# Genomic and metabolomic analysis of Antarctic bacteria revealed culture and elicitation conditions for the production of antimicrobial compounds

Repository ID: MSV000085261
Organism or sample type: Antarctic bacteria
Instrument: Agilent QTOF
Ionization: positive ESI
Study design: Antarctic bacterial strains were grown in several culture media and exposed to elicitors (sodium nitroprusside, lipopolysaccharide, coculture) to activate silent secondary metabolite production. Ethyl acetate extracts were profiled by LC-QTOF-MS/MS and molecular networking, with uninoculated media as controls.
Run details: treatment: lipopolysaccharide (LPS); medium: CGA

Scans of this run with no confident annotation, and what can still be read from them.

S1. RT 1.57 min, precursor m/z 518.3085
strong (>30%): 105.0693 [C8H9+] 55.0532 [C4H7+] 131.0835 [C10H11+] 119.0840 [C9H11+] 157.0994 [C12H13+] 81.0679 171.1133 107.0859 [C8H11+] 143.0834 95.0827 79.0527 [C6H7+] 195.1132 57.0332 [C3H5O+] 193.1012 [C15H13+]
-> Best ion formula, uncertain: C29H44NO7+. Another ion of the same compound would help confirm this. Estimated probability 0.80.

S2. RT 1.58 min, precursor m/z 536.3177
strong (>30%): 55.0538 [C4H7+] 107.0823 105.0709 [C8H9+] 169.1043 81.0680 [C6H9+] 131.0845 [C10H11+] 183.1112 171.1146 [C13H15+] 168.0945 93.0666 155.0854 [C12H11+] 119.0839 [C9H11+] 71.0465 157.0983
-> Best ion formula, uncertain: C29H46NO8+. Estimated probability 0.83.

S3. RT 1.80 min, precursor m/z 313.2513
strong (>30%): 91.0545 [C7H7+] 67.0533 [C5H7+] 105.0677 77.0371 [C6H5+] 55.0544 [C4H7+] 79.0545 [C6H7+] 128.0611 142.0753 81.0691 [C6H9+] 117.0675
medium (5-30%): 141.0693 [C11H9+] 129.0685 [C10H9+] 155.0841 [C12H11+] 145.1038
-> Likely formula C22H32O ([M+H]+, ion C22H33O+). Estimated probability 0.83.

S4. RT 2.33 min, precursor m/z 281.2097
strong (>30%): 77.0380 [C6H5+] 55.0543 [C4H7+] 67.0537 [C5H7+] 53.0375 [C4H5+]
medium (5-30%): 83.0447 51.0232 [C4H3+] 79.0591 56.9410 245.2399 80.0554 166.0600 248.9705 69.0694 [C5H9+] 57.0696 [C4H9+]
-> Best ion formula, uncertain: C17H29O3+. Estimated probability 0.70.

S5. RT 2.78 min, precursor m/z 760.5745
strong (>30%): 57.0698 [C4H9+] 89.0590 [C4H9O2+] 71.0853 [C5H11+]
medium (5-30%): 85.1017 [C6H13+] 73.0637 [C4H9O+] 87.0432 [C4H7O2+] 55.0543 [C4H7+] 69.0691 [C5H9+] 315.1033 81.0677 167.9879 72.0865 74.0652 67.0531 [C5H7+]
-> Likely formula C38H78O13 ([M+NH4]+, ion C38H82NO13+). Likely class: Organooxygen compounds. Estimated probability 0.90.
Ranked candidates for C38H78O13 [M+NH4]+: CCCCCCCCCCCCCCOCCOCCOCCOCCOCCOCCOCCOCCOCCOCCOCCOCCO, p=0.46; CCCCCCCCCCCCOCCOCCOCCOCCOCCOCCOCCOCCOCCOCCOCCOCCOCC, p=0.04; other, p=0.50

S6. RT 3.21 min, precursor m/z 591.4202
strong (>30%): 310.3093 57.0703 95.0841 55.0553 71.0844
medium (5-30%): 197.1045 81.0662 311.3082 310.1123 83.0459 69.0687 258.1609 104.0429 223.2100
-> By mass alone: 71.0844 C5H11+, 69.0687 C5H9+, 57.0703 C4H9+, 55.0553 C4H7+. No confident formula. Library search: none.
